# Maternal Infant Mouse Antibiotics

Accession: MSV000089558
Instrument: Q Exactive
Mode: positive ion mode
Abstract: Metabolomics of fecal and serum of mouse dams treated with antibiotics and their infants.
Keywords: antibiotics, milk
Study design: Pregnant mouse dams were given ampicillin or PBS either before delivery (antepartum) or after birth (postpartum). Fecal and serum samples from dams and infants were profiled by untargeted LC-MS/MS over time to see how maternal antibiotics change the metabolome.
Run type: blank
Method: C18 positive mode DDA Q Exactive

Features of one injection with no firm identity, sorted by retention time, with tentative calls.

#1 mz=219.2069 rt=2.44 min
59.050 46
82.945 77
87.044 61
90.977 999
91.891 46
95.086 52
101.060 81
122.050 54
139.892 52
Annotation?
No confident formula. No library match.

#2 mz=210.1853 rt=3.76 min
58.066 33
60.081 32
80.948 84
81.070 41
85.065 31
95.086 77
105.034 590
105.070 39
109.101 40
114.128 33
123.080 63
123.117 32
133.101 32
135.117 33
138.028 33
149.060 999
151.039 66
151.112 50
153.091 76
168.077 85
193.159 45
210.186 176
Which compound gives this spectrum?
Composition C13H24NO+; not identified further. This ion alone may not settle the call. Some main peaks are unassigned, so the spectrum may be mixed.

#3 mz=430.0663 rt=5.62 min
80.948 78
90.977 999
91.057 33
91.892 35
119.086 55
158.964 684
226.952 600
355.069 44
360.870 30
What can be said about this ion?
Reads as inorganic or metal-containing ion. Confidence 0.80.

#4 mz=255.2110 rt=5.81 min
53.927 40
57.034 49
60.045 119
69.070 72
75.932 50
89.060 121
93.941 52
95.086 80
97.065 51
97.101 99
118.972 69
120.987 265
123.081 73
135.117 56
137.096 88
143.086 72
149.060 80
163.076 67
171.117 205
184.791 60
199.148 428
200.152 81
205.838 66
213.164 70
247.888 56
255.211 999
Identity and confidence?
Tentative composition C19H27+.

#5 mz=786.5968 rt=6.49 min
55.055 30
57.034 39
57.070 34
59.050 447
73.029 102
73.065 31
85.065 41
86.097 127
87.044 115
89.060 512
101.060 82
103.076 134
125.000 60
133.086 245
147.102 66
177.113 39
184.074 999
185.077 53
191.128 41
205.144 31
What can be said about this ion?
By mass alone: 147.102 C7H15O3+, 133.086 C6H13O3+, 103.076 C5H11O2+, 101.060 C5H9O2+, 89.060 C4H9O2+, 87.044 C4H7O2+, 86.097 C5H12N+, 73.029 C3H5O2+, 59.050 C3H7O+. No confident formula. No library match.

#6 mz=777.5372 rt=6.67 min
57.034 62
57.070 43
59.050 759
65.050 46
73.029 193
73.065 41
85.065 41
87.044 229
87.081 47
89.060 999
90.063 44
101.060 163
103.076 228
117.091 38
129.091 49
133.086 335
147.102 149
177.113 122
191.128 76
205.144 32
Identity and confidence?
By mass alone: 147.102 C7H15O3+, 133.086 C6H13O3+, 103.076 C5H11O2+, 101.060 C5H9O2+, 89.060 C4H9O2+, 87.044 C4H7O2+, 73.029 C3H5O2+, 59.050 C3H7O+, 57.034 C3H5O+. No confident formula. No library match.

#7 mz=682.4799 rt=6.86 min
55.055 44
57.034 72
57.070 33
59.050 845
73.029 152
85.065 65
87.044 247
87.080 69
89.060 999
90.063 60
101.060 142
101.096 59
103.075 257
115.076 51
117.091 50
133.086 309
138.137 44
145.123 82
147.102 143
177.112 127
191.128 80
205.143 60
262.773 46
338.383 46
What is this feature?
By mass alone: 147.102 C7H15O3+, 145.123 C8H17O2+, 133.086 C6H13O3+, 117.091 C6H13O2+, 115.076 C6H11O2+, 103.075 C5H11O2+, 101.096 C6H13O+, 101.060 C5H9O2+, 89.060 C4H9O2+, 87.080 C5H11O+, 87.044 C4H7O2+, 85.065 C5H9O+, 73.029 C3H5O2+, 59.050 C3H7O+, 57.034 C3H5O+. No confident formula. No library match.

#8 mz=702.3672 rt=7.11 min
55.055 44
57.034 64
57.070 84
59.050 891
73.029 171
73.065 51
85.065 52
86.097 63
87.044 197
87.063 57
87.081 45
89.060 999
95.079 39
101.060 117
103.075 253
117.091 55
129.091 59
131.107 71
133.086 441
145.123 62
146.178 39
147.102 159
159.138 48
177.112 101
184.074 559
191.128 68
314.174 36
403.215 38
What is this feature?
By mass alone: 147.102 C7H15O3+, 145.123 C8H17O2+, 133.086 C6H13O3+, 131.107 C7H15O2+, 129.091 C7H13O2+, 117.091 C6H13O2+, 103.075 C5H11O2+, 101.060 C5H9O2+, 89.060 C4H9O2+, 87.044 C4H7O2+, 86.097 C5H12N+, 85.065 C5H9O+, 73.065 C4H9O+, 73.029 C3H5O2+, 59.050 C3H7O+, 57.070 C4H9+, 57.034 C3H5O+. No confident formula. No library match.

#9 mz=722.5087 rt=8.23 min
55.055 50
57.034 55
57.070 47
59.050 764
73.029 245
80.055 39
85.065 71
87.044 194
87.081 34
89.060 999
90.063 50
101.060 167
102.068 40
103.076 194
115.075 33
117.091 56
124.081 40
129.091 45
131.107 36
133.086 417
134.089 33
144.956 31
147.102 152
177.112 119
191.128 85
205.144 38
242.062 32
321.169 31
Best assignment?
By mass alone: 147.102 C7H15O3+, 133.086 C6H13O3+, 117.091 C6H13O2+, 103.076 C5H11O2+, 101.060 C5H9O2+, 89.060 C4H9O2+, 87.044 C4H7O2+, 85.065 C5H9O+, 73.029 C3H5O2+, 59.050 C3H7O+, 57.034 C3H5O+, 55.055 C4H7+. No confident formula. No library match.
